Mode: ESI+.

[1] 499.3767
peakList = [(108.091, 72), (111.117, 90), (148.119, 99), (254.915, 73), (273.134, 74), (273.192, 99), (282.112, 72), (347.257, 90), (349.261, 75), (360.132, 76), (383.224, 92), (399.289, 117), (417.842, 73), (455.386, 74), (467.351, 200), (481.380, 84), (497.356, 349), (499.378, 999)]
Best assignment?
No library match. No formula scored well. Precursor loses CH4O to 467.351, CO2 to 455.386. Low-mass fragments fit 111.117 C8H15+. RT = 445 s

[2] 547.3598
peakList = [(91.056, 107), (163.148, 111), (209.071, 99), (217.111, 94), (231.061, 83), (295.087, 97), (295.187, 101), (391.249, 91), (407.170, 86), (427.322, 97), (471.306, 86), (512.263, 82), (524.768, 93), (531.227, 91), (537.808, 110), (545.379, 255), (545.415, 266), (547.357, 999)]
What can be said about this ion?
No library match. No formula scored well. RT = 433 s

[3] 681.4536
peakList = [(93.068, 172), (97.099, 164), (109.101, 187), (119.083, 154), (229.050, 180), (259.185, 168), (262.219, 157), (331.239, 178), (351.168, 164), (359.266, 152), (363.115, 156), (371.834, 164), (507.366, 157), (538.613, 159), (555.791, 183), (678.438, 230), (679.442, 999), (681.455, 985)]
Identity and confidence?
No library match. No formula scored well. RT = 444 s

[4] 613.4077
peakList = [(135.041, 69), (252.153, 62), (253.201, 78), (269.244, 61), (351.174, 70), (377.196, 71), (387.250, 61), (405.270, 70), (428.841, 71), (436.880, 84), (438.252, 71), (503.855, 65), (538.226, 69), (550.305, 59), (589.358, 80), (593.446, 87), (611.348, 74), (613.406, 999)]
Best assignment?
The ion is C35H58NaO7+. Another ion of the same compound would help confirm this. RT = 435 s

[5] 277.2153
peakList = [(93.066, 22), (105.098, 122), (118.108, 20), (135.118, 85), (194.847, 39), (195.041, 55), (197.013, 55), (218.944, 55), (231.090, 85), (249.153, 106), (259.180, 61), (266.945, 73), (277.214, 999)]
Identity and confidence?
Tentative composition C16H30NaO2+. Another ion of the same compound would help confirm this. RT = 443 s

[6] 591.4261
peakList = [(93.069, 37), (113.103, 40), (210.063, 33), (228.055, 36), (349.118, 36), (355.665, 34), (411.363, 999, "C29H47O+"), (412.368, 350), (413.367, 43), (429.370, 110, "C29H49O2+"), (429.409, 34), (430.374, 61), (451.552, 51), (536.403, 33), (587.352, 37), (589.385, 98), (589.426, 259), (591.423, 146, "C35H59O7+ precursor")]
What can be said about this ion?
C35H59O7+; most likely C35H58O7 as [M+H]+. No structure assigned. RT = 436 s.
Structure candidates for C35H58O7 [M+H]+, most likely first: 47% CCC(CCC(C)C1CCC2C3C(=O)C=C4CC(OC5OC(CO)C(O)C(O)C5O)CCC4(C)C3CCC12C)C(C)C; 53% other

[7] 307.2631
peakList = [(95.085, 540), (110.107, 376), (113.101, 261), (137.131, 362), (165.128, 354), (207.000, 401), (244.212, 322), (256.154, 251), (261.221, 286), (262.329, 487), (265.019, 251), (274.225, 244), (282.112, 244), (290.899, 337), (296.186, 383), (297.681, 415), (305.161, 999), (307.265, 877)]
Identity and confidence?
The ion is C20H35O2+. This scan alone may not settle the call. Some main peaks are unassigned, so the spectrum may be mixed. RT = 423 s

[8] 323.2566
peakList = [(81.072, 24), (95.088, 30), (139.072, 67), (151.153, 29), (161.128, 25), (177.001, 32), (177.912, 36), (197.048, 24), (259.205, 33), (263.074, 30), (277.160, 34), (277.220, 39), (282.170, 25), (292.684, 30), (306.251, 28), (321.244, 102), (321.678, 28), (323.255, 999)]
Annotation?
Tentative composition C18H36NaO3+. Another ion of the same compound would help confirm this. RT = 436 s

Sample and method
Instrument: maXis
Sample metadata: run type: blank; method: C18 reverse phase, ESI positive, maXis
Title: Shiseido skin samples
